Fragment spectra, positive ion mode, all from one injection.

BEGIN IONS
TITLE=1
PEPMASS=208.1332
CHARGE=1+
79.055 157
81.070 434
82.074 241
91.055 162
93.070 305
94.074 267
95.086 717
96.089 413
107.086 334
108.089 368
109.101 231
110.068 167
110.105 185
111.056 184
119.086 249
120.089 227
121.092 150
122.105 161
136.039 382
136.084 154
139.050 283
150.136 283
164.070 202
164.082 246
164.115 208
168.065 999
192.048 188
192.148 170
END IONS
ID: Best ion formula, uncertain: C12H18NO2+. Much of the strong signal is not assigned to this ion. Observed at 546 s.

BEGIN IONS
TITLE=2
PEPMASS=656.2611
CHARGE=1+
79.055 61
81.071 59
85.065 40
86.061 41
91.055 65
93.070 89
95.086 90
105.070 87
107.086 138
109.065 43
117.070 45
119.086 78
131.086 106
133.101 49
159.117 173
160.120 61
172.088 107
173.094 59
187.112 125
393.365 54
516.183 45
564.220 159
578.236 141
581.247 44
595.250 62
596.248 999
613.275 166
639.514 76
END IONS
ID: Low-mass fragments fit 159.117 C12H15+, 131.086 C10H11+, 119.086 C9H11+, 107.086 C8H11+, 105.070 C8H9+, 95.086 C7H11+, 93.070 C7H9+, 91.055 C7H7+, 81.071 C6H9+, 79.055 C6H7+. Formula: undetermined. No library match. Observed at 546 s.

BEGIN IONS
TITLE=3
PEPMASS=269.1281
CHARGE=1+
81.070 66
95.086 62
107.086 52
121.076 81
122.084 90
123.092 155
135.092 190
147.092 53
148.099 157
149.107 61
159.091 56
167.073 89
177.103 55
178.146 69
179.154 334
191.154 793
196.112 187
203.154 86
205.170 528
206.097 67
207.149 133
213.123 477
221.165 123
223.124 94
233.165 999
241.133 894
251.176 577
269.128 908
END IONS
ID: Precursor loses CO to 241.133. Low-mass fragments fit 159.091 C10H11N2+, 149.107 C9H13N2+, 147.092 C9H11N2+, 135.092 C8H11N2+, 123.092 C7H11N2+, 121.076 C7H9N2+, 107.086 C8H11+, 95.086 C7H11+, 81.070 C6H9+. Formula: undetermined. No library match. Observed at 549 s.

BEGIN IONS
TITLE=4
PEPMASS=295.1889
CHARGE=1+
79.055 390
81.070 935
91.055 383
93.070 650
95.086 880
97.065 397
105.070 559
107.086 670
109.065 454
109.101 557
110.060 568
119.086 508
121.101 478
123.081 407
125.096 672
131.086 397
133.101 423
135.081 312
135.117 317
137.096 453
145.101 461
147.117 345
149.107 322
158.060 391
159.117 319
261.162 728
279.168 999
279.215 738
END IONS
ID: Low-mass fragments fit 159.117 C12H15+, 149.107 C9H13N2+, 147.117 C11H15+, 145.101 C11H13+, 137.096 C9H13O+, 135.117 C10H15+, 135.081 C9H11O+, 133.101 C10H13+, 131.086 C10H11+, 125.096 C8H13O+, 123.081 C8H11O+, 121.101 C9H13+, 119.086 C9H11+, 109.101 C8H13+, 109.065 C7H9O+, 107.086 C8H11+, 105.070 C8H9+, 97.065 C6H9O+, 95.086 C7H11+, 93.070 C7H9+, 91.055 C7H7+, 81.070 C6H9+, 79.055 C6H7+. Formula: undetermined. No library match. Observed at 545 s.

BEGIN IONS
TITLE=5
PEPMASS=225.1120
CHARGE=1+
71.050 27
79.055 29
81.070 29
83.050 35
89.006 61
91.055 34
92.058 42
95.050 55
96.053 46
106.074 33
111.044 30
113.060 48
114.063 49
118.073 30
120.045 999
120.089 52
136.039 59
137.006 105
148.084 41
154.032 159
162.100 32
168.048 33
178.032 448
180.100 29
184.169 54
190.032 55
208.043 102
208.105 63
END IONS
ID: Best ion formula, uncertain: C12H17O4+. This scan alone may not settle the call. Much of the strong signal is not assigned to this ion. Observed at 553 s.

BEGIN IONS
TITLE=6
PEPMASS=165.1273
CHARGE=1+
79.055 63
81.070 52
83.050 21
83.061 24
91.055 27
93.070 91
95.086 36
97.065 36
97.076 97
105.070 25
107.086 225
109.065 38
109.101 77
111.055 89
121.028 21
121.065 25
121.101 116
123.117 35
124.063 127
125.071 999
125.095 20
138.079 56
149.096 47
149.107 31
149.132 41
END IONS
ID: The ion is C11H17O+. Much of the strong signal is not assigned to this ion. Observed at 544 s.

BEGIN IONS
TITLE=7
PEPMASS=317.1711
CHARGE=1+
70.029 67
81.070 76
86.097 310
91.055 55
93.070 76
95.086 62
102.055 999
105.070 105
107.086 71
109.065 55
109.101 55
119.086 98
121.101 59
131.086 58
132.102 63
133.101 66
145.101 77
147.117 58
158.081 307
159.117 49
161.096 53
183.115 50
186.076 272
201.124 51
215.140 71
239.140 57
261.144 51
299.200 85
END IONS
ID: Tentative formulas, best first: C14H25N2O6+ (96% of fragment height). The first would be C14H24N2O6 as [M+H]+. If C14H25N2O6+: assigned ions: 261.144 C11H21N2O5+, 239.140 C12H19N2O3+, 215.140 C10H19N2O3+, 201.124 C9H17N2O3+, 186.076 C8H12NO4+, 161.096 C11H13O+, 159.117 C12H15+, 158.081 C7H12NO3+, 147.117 C11H15+, 145.101 C11H13+, 133.101 C10H13+, 132.102 C6H14NO2+, 131.086 C10H11+, 121.101 C9H13+, 119.086 C9H11+, 109.101 C8H13+, 109.065 C7H9O+, 107.086 C8H11+, 105.070 C8H9+, 102.055 C4H8NO2+, 95.086 C7H11+, 93.070 C7H9+, 91.055 C7H7+, 86.097 C5H12N+, 81.070 C6H9+, 70.029 C3H4NO+. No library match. Observed at 549 s.

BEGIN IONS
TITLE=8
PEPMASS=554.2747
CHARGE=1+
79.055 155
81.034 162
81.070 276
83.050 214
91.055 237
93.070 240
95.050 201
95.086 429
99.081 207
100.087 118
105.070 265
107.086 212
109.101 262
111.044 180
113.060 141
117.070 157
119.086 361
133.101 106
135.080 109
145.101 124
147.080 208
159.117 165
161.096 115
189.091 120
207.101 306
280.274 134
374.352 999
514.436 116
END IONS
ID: Low-mass fragments fit 161.096 C11H13O+, 159.117 C12H15+, 147.080 C10H11O+, 145.101 C11H13+, 135.080 C9H11O+, 133.101 C10H13+, 119.086 C9H11+, 117.070 C9H9+, 113.060 C6H9O2+, 111.044 C6H7O2+, 109.101 C8H13+, 107.086 C8H11+, 105.070 C8H9+, 100.087 C4H10N3+, 99.081 C6H11O+, 95.086 C7H11+, 95.050 C6H7O+, 93.070 C7H9+, 91.055 C7H7+, 83.050 C5H7O+, 81.070 C6H9+, 81.034 C5H5O+, 79.055 C6H7+. Formula: undetermined. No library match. Observed at 552 s.

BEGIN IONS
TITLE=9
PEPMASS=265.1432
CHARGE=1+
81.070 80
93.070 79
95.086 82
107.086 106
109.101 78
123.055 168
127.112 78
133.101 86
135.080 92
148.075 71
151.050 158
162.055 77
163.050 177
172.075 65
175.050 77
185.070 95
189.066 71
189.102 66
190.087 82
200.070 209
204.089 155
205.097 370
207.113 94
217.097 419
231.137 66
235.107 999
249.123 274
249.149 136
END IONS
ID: Low-mass fragments fit 135.080 C9H11O+, 133.101 C10H13+, 127.112 C8H15O+, 109.101 C8H13+, 107.086 C8H11+, 95.086 C7H11+, 93.070 C7H9+, 81.070 C6H9+. Formula: undetermined. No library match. Observed at 551 s.

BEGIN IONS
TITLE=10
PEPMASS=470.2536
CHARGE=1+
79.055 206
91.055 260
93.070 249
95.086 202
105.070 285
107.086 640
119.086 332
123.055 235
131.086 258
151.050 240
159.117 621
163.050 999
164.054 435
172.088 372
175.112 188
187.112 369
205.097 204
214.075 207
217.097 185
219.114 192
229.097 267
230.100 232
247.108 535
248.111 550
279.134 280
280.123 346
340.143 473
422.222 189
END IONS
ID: Low-mass fragments fit 159.117 C12H15+, 151.050 C7H7N2O2+, 131.086 C10H11+, 123.055 C6H7N2O+, 119.086 C9H11+, 107.086 C8H11+, 105.070 C8H9+, 95.086 C7H11+, 93.070 C7H9+, 91.055 C7H7+, 79.055 C6H7+. Formula: undetermined. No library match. Observed at 550 s.

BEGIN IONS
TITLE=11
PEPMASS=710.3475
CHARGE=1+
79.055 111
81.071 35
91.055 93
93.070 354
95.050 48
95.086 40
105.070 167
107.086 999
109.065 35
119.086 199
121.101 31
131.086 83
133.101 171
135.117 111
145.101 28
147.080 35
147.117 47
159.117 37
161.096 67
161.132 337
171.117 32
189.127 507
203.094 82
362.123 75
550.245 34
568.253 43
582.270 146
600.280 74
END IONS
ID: Low-mass fragments fit 161.132 C12H17+, 135.117 C10H15+, 133.101 C10H13+, 131.086 C10H11+, 119.086 C9H11+, 107.086 C8H11+, 105.070 C8H9+, 93.070 C7H9+, 91.055 C7H7+, 79.055 C6H7+. Formula: undetermined. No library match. Observed at 547 s.

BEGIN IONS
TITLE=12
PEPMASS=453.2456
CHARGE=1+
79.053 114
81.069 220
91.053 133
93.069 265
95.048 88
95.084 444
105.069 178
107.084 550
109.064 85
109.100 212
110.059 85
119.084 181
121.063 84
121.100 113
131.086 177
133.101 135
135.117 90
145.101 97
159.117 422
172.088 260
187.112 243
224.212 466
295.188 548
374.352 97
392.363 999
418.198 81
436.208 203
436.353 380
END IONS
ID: Low-mass fragments fit 159.117 C12H15+, 145.101 C11H13+, 135.117 C10H15+, 133.101 C10H13+, 131.086 C10H11+. Formula: undetermined. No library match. Observed at 544 s.

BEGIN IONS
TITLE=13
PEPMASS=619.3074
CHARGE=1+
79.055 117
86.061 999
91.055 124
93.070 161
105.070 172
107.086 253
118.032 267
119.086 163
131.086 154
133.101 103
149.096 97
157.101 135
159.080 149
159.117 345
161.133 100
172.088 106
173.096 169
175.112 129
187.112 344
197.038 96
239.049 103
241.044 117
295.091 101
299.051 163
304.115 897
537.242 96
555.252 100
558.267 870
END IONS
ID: Low-mass fragments fit 161.133 C12H17+, 159.117 C12H15+, 157.101 C12H13+, 149.096 C10H13O+, 133.101 C10H13+, 131.086 C10H11+, 119.086 C9H11+, 107.086 C8H11+, 105.070 C8H9+, 93.070 C7H9+, 91.055 C7H7+, 86.061 C4H8NO+, 79.055 C6H7+. Tentative formulas, best first: C28H47N2O13+ (95% of fragment height). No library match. Observed at 549 s.

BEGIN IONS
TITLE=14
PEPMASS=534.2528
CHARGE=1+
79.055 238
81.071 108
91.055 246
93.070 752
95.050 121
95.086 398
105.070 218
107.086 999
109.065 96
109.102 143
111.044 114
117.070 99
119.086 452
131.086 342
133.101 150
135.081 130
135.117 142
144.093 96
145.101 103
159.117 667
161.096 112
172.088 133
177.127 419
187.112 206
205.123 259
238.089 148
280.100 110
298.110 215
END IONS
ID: Low-mass fragments fit 159.117 C12H15+, 145.101 C11H13+, 135.117 C10H15+, 135.081 C9H11O+, 133.101 C10H13+, 131.086 C10H11+, 119.086 C9H11+, 117.070 C9H9+, 111.044 C6H7O2+, 109.102 C8H13+, 109.065 C7H9O+, 107.086 C8H11+, 105.070 C8H9+, 95.086 C7H11+, 95.050 C6H7O+, 93.070 C7H9+, 91.055 C7H7+, 81.071 C6H9+, 79.055 C6H7+. Tentative formulas, best first: C28H40NO7S+ (96% of fragment height). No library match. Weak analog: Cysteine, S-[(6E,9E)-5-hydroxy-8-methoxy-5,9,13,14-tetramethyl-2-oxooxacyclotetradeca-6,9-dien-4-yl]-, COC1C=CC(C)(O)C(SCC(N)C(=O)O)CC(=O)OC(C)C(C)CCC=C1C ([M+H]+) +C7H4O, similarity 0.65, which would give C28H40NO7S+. Observed at 543 s.

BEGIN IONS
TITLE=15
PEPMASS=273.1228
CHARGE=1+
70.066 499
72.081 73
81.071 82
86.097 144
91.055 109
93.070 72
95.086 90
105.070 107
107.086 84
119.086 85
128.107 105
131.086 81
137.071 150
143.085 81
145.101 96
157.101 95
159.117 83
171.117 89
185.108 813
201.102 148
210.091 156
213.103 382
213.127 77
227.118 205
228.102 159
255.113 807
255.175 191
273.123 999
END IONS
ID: Likely formula C15H16N2O3 ([M+H]+, ion C15H17N2O3+). This scan alone may not settle the call. Confidence 0.79. Observed at 547 s.
Fragment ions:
  70.066: C4H8N+
  72.081: C4H10N+
  81.071: C6H9+
  86.097: C5H12N+
  91.055: C7H7+
  93.070: C7H9+
  95.086: C7H11+
  105.070: C8H9+
  107.086: C8H11+
  119.086: C9H11+
  131.086: C10H11+
  137.071: C7H9N2O+
  143.085: C11H11+
  145.101: C11H13+
  157.101: C12H13+
  159.117: C12H15+
  171.117: C13H15+
  185.108: C12H13N2+ (loss of C3H4O3)
  201.102: C12H13N2O+ (loss of C3H4O2)
  210.091: C14H12NO+ (loss of CH5NO2)
  213.103: C13H13N2O+ (loss of C2H4O2)
  227.118: C14H15N2O+ (loss of CH2O2)
  228.102: C14H14NO2+ (loss of CH3NO)
  255.113: C15H15N2O2+ (loss of H2O)
  273.123: C15H17N2O3+ (precursor)

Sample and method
Organism or sample type: Streptomyces sp. 11-1-2
MS platform: Q Exactive
Time: 14 days
Medium: modified maltose-yeast extract-malt extract agar
Strain: 11-1-2
Material: agar culture ethyl acetate extract
Genotype: wild type
Dataset: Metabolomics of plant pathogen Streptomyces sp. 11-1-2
